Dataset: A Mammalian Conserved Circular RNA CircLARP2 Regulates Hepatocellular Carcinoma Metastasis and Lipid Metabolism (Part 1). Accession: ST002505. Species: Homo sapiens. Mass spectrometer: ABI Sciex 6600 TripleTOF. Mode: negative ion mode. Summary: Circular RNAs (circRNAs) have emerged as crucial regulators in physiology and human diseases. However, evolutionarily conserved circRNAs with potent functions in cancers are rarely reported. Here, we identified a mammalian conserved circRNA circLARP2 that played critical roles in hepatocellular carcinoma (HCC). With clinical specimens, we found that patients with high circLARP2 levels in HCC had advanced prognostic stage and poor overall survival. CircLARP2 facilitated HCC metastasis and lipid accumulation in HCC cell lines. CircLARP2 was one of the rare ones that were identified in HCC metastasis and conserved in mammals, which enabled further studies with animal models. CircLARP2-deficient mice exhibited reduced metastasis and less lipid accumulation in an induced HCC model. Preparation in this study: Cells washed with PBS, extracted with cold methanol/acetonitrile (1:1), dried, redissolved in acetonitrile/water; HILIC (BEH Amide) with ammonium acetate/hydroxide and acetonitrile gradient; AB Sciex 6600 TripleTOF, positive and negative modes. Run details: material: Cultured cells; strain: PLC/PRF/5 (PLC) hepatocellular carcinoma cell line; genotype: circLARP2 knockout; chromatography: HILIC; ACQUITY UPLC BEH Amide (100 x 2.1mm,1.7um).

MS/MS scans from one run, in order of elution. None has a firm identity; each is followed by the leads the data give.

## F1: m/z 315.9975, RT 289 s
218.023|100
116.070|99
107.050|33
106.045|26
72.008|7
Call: Small ions: 72.008 C2H2NO2-. Candidate ion formulas, none certain: C10H11N3O3PS2- 0.43. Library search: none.

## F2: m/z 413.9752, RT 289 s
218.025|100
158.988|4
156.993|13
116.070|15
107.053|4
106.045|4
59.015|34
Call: Small ions: 116.070 C5H10NO2-, 59.015 C2H3O2-. No confident formula. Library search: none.

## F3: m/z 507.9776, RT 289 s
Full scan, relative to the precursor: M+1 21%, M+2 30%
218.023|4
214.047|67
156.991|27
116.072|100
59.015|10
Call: Small ions: 116.072 C5H10NO2-, 59.015 C2H3O2-. No confident formula. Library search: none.

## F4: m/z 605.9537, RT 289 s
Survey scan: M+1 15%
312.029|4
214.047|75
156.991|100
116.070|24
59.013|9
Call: Small ions: 116.070 C5H10NO2-, 59.013 C2H3O2-. No confident formula. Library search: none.

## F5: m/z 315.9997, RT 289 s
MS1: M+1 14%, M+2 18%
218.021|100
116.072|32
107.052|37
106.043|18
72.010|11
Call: Neutral losses: H3PO4 to 218.021. Small ions: 72.010 C2H2NO2-. Candidate ion formulas, none certain: C7H12NO9P2- 0.47. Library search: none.

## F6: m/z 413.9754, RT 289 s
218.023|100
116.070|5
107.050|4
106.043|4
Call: Candidate ion formulas, none certain: C9H10N3O12P2- 0.09. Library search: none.

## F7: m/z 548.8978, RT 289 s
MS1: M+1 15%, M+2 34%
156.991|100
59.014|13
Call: Reads as salt cluster ion (C6H8O14F6P2Na3-). Estimated probability 0.84.

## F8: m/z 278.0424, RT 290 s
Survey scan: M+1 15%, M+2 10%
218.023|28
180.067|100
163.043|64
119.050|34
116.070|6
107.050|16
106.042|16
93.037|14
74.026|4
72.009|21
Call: Neutral losses: C2H4O2 to 218.023, H3PO4 to 180.067. Small ions: 116.070 C5H10NO2-, 72.009 C2H2NO2-. No confident formula. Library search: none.

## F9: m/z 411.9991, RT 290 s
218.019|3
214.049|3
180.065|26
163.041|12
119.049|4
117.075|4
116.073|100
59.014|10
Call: Small ions: 116.073 C5H10NO2-, 59.014 C2H3O2-. No confident formula. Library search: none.

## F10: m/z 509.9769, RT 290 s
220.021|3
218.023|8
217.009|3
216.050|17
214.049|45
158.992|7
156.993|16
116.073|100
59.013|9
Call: Small ions: 116.073 C5H10NO2-, 59.013 C2H3O2-. No confident formula. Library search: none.

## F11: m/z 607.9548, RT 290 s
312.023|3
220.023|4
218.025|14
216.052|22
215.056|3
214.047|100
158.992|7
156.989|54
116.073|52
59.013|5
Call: Small ions: 116.073 C5H10NO2-, 59.013 C2H3O2-. No confident formula. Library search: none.

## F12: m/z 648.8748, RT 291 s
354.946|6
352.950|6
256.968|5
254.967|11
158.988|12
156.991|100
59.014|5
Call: Reads as salt cluster ion (C11H13O18Na6K2-). Estimated probability 0.74.

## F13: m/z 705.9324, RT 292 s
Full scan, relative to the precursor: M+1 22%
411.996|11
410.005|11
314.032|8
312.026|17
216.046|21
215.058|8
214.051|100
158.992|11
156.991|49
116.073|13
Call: Small ions: 116.073 C5H10NO2-. Candidate ion formulas, none certain: C18H14NO25P2- 0.31. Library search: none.

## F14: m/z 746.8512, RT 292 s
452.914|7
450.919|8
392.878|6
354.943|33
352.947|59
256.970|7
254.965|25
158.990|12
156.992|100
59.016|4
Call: Reads as salt cluster ion (C11H16O22PNa6K2-). Estimated probability 0.61.

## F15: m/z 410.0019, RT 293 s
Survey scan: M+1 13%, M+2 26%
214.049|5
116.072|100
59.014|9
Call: Small ions: 116.072 C5H10NO2-, 59.014 C2H3O2-. No confident formula. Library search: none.

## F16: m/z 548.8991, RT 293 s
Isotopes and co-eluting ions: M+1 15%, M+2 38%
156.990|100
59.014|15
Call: Reads as salt cluster ion (C6H8O14F6P2Na3-). Estimated probability 0.84.

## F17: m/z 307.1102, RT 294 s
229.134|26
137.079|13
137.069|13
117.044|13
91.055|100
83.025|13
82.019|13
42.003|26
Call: Likely formula C15H20N2O3S ([M-H]-, ion C15H19N2O3S-). Estimated probability 0.82.
Structure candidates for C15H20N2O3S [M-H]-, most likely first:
  benzylpenilloic acid, CC1(C)SC(CNC(=O)Cc2ccccc2)NC1C(=O)O, p=0.55
  other, p=0.45
Peak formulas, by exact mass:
  229.134 C14H17N2O- loss of CH2O2S
  117.044 C7H5N2-
  91.055 C7H7-
  83.025 C3H3N2O-

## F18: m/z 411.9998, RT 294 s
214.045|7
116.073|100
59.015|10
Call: Small ions: 116.073 C5H10NO2-, 59.015 C2H3O2-. No confident formula. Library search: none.

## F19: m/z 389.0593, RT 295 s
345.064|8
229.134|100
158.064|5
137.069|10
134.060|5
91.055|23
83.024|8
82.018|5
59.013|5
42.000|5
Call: Small ions: 83.024 C3H3N2O-, 59.013 C2H3O2-. No confident formula. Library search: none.

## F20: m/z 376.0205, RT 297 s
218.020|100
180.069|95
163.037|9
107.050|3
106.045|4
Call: Tentative composition C17H15BrNO4-.

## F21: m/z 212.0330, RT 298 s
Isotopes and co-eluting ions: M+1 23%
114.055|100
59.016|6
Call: Neutral losses: H3PO4 to 114.055. No confident formula. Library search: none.

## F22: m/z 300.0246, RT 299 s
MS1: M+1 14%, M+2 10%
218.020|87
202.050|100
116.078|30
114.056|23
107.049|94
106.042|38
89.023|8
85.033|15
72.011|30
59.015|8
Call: Neutral losses: H3PO4 to 202.050. Small ions: 89.023 C3H5O3-, 59.015 C2H3O2-. No confident formula. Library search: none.

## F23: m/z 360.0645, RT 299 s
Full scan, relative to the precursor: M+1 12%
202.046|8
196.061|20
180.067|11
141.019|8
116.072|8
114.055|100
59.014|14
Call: Small ions: 116.072 C5H10NO2-, 59.014 C2H3O2-. Candidate ion formulas, none certain: C12H14N3O10- 0.19. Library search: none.

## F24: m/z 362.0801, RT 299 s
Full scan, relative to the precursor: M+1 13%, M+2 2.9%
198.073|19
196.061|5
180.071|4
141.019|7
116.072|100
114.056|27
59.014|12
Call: Small ions: 116.072 C5H10NO2-, 114.056 C5H8NO2-, 59.014 C2H3O2-. Candidate ion formulas, none certain: C16H16N3O5S- 0.24. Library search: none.

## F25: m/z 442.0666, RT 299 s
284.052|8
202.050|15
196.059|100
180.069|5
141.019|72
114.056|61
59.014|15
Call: Small ions: 114.056 C5H8NO2-, 59.014 C2H3O2-. No confident formula. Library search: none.

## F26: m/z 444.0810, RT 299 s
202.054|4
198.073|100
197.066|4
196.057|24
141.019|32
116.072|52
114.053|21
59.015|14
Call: Small ions: 116.072 C5H10NO2-, 59.015 C2H3O2-. No confident formula. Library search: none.

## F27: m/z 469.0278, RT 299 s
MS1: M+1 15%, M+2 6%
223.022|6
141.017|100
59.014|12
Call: Reads as salt cluster ion (C12H18O12Na5-). Estimated probability 0.92.

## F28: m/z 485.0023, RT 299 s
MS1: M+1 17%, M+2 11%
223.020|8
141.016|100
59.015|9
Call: Reads as salt cluster ion (C12H18O12Na4K-). Estimated probability 0.81.

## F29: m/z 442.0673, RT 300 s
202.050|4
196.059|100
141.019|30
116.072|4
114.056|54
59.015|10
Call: Small ions: 114.056 C5H8NO2-, 59.015 C2H3O2-. No confident formula. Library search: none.

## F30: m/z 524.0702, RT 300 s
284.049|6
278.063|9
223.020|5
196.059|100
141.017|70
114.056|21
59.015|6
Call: Small ions: 114.056 C5H8NO2-, 59.015 C2H3O2-. No confident formula. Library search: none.
